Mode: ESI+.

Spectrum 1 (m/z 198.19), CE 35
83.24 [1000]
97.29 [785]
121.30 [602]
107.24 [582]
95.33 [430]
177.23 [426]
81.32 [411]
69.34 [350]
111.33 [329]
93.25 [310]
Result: Best ion formula, uncertain: C12H24NO+. This spectrum alone may not be enough to confirm it. Retention time: 15.4 min.

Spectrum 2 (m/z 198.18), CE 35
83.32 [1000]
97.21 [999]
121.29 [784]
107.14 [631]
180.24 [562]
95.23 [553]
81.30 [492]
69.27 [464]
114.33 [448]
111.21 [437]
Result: Best ion formula, uncertain: C12H24NO+. This spectrum alone may not be enough to confirm it. Retention time: 15.7 min.

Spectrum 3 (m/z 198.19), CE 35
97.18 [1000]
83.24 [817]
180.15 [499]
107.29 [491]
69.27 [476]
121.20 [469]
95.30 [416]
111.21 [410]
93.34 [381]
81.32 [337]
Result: Best ion formula, uncertain: C12H24NO+. This spectrum alone may not be enough to confirm it. Retention time: 15.7 min.

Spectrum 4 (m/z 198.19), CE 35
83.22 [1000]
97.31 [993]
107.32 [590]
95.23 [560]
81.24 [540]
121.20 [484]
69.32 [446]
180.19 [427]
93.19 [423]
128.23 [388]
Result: Best ion formula, uncertain: C12H24NO+. This spectrum alone may not be enough to confirm it. Retention time: 15.7 min.

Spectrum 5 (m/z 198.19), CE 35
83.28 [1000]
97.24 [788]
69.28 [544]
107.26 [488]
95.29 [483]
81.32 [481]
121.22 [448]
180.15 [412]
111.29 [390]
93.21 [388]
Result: Best ion formula, uncertain: C12H24NO+. This spectrum alone may not be enough to confirm it. Retention time: 15.8 min.

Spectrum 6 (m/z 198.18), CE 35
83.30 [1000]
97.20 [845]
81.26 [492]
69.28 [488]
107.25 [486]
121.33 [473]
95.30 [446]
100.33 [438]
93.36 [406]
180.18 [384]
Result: Best ion formula, uncertain: C12H24NO+. This spectrum alone may not be enough to confirm it. Retention time: 16.0 min.

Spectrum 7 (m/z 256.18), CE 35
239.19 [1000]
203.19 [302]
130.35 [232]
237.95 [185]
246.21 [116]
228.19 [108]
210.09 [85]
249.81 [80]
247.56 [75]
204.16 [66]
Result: Best ion formula, uncertain: C11H22N5O2+. This spectrum alone may not be enough to confirm it. Retention time: 16.0 min.

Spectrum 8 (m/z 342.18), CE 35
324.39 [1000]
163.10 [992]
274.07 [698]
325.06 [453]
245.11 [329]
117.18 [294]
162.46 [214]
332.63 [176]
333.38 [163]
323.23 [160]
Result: Best ion formula, uncertain: C13H28NO9+. This spectrum alone may not be enough to confirm it. Retention time: 16.3 min.

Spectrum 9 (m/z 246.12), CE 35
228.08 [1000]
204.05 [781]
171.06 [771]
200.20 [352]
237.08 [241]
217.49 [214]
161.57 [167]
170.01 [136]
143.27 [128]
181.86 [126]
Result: Best ion formula, uncertain: C13H16N3O2+. This spectrum alone may not be enough to confirm it. Retention time: 16.9 min.

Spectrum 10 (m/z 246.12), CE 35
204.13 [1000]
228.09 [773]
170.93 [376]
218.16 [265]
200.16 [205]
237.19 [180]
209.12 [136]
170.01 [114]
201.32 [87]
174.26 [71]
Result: Best ion formula, uncertain: C13H16N3O2+. This spectrum alone may not be enough to confirm it. Retention time: 17.0 min.

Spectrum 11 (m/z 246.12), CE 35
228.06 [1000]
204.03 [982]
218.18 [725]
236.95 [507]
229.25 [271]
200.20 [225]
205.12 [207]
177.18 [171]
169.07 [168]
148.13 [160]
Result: Best ion formula, uncertain: C13H16N3O2+. This spectrum alone may not be enough to confirm it. Retention time: 17.0 min.

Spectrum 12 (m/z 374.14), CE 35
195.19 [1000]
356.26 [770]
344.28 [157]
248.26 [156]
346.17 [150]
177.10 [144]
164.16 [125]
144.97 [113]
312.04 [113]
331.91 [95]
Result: Best ion formula, uncertain: C16H24NO9+. This spectrum alone may not be enough to confirm it. Retention time: 19.4 min.

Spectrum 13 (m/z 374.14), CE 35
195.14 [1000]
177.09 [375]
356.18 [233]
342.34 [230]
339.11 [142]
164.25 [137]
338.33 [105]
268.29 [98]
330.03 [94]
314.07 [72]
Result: Best ion formula, uncertain: C16H24NO9+. This spectrum alone may not be enough to confirm it. Retention time: 19.6 min.

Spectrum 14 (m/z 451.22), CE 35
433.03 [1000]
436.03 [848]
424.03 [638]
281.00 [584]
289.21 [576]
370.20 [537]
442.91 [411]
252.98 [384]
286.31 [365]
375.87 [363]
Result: Best ion formula, uncertain: C21H31N4O7+. This spectrum alone may not be enough to confirm it. Retention time: 21.1 min.

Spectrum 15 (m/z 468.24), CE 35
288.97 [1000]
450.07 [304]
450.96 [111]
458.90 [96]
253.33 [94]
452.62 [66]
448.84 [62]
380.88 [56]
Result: Best ion formula, uncertain: C20H38NO11+. This spectrum alone may not be enough to confirm it. Retention time: 21.1 min.

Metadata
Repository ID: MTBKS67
